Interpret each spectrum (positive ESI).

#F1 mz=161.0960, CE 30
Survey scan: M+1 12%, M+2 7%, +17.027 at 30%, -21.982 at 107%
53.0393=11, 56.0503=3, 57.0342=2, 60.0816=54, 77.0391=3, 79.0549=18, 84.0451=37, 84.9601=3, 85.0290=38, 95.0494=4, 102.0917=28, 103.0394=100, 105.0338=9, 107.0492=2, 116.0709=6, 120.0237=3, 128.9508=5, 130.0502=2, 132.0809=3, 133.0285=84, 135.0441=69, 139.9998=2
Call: By mass alone: 79.0549 C6H7+, 53.0393 C4H5+. No formula scored well. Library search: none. Observed at 58 s.

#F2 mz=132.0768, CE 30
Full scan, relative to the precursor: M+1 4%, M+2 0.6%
72.9379=5, 86.0606=6, 86.0971=12, 87.0560=2, 90.0555=100 "C3H8NO2+ (CH2N2 lost)", 90.9039=2, 132.0768=36 "precursor"
Call: [M+H]+ of C4H9N3O2, probably Creatine, CN(CC(=O)O)C(=N)N. Likely class: Carboxylic acids and derivatives. Observed at 56 s.
Ranked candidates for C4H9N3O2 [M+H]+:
Creatine, CN(CC(=O)O)C(=N)N: 0.88
not listed: 0.12

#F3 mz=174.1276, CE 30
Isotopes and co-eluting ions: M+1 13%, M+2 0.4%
56.9429=1, 70.0660=2 "C4H8N+ (C8H8 lost)", 72.9379=3, 74.9315=3, 90.9038=5, 91.9043=3, 92.9009=21, 113.9638=7, 117.0572=2, 118.0654=13 "C8H8N+ (C4H8 lost)", 130.0652=2, 131.0730=6 "C9H9N+•", 132.0809=44 "C9H10N+ (C3H6 lost)", 132.9308=2, 132.9586=2, 133.0081=13, 133.9271=21, 144.0811=10 "C10H10N+ (C2H6 lost)", 145.0886=11 "C10H11N+•", 151.0185=2, 151.9370=9, 157.0889=1, 158.0966=5 "C11H12N+ (CH4 lost)", 159.1041=11 "C11H13N+•", 165.0536=1, 165.1095=2, 174.1279=100 "precursor"
Call: [M+H]+ of C12H15N, probably 2,2,4-Trimethyl-1,2-dihydroquinoline, CC1=CC(C)(C)Nc2ccccc21. Observed at 59 s.
Ranked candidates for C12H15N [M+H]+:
2,2,4-Trimethyl-1,2-dihydroquinoline, CC1=CC(C)(C)Nc2ccccc21: 0.78
not listed: 0.22

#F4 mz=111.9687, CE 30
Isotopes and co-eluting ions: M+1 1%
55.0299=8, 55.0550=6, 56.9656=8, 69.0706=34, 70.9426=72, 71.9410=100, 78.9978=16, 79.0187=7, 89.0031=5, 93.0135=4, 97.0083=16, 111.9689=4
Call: No formula scored well. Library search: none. Observed at 62 s.

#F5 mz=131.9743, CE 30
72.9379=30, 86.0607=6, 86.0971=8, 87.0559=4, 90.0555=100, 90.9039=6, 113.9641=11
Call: Probably not a sample metabolite as such: iron adduct ion, FeC2H6NO2+. The spectrum may be mixed. Observed at 61 s.

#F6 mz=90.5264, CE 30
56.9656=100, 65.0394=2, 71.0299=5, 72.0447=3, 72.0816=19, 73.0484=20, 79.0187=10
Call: No formula scored well. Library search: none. Observed at 58 s.

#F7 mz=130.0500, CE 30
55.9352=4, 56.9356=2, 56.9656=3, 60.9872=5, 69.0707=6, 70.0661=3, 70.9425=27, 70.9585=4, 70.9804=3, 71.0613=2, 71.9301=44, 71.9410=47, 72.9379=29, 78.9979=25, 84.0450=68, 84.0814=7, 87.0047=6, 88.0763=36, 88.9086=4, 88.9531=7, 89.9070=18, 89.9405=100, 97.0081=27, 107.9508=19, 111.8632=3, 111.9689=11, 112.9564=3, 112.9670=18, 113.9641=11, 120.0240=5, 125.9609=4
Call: Composition C5H8NO3+; not identified further. A better scan would help confirm this. Much of the strong signal is not assigned to this ion. The spectrum may be mixed. Observed at 65 s.

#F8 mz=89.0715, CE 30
71.0298=3, 72.0451=100 "C3H6NO+ (NH3 lost)", 72.9379=2, 87.0047=2, 89.0715=8 "precursor"
Call: C3H9N2O+; most likely C3H8N2O as [M+H]+. No structure assigned. The spectrum may be mixed. Observed at 60 s.
Ranked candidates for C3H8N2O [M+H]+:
1,1-Dimethylurea, CN(C)C(N)=O: 0.07
beta-alaninamide, NCCC(N)=O: 0.07
not listed: 0.86

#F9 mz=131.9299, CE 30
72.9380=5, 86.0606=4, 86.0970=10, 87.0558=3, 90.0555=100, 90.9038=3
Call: No formula scored well. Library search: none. The spectrum may be mixed. Observed at 57 s.

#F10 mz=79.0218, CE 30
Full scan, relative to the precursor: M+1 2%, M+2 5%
56.9656=6, 61.0115=31 "C2H5S+ (H2O lost)", 62.0193=6, 62.9908=3, 63.9985=96, 79.0219=100 "precursor"
Call: Ion formula probably C2H7OS+. Observed at 58 s.
Ranked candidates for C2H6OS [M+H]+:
Dimethyl sulfoxide, C[S+](C)[O-]: 0.41
2-Mercaptoethanol, OCCS: 0.04
not listed: 0.55

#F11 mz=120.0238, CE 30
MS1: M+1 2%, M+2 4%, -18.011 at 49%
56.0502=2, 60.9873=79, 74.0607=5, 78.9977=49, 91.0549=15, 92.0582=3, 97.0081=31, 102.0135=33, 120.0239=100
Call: Precursor loses H2O to 102.0135. No formula scored well. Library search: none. Observed at 64 s.

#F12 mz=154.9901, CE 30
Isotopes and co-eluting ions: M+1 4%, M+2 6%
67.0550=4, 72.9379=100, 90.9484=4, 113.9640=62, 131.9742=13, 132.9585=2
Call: Reads as inorganic or metal-containing ion. Observed at 65 s.

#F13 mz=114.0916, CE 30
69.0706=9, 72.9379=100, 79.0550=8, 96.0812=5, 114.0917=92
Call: Ion formula probably C6H12NO+. Much of the strong signal is not assigned to this ion. The spectrum may be mixed. Observed at 65 s.

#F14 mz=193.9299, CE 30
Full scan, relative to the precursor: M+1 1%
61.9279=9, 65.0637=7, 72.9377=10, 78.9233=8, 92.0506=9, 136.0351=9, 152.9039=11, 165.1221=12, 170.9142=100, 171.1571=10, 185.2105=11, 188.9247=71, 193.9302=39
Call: Reads as inorganic or metal-containing ion. Observed at 60 s.

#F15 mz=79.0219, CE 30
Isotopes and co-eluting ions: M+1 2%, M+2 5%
56.9657=12, 61.0115=29 "C2H5S+ (H2O lost)", 62.0193=7, 62.9908=3, 63.9986=92, 79.0219=100 "precursor"
Call: Ion formula probably C2H7OS+. Observed at 66 s.
Ranked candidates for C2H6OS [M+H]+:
Dimethyl sulfoxide, C[S+](C)[O-]: 0.41
2-Mercaptoethanol, OCCS: 0.04
not listed: 0.55

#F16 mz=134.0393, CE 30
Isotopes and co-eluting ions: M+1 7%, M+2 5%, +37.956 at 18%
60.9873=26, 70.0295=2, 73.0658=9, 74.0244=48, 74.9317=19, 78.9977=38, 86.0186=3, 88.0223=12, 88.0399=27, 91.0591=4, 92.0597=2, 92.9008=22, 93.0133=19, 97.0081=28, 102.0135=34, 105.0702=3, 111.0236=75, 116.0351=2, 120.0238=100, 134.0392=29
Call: Precursor loses CH4O to 102.0135. By mass alone: 73.0658 C4H9O+. No formula scored well. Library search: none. Observed at 63 s.

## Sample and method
Acquired on: Thermo Q Exactive Orbitrap
Method: positive mode, reversed phase
Run type: pooled QC
This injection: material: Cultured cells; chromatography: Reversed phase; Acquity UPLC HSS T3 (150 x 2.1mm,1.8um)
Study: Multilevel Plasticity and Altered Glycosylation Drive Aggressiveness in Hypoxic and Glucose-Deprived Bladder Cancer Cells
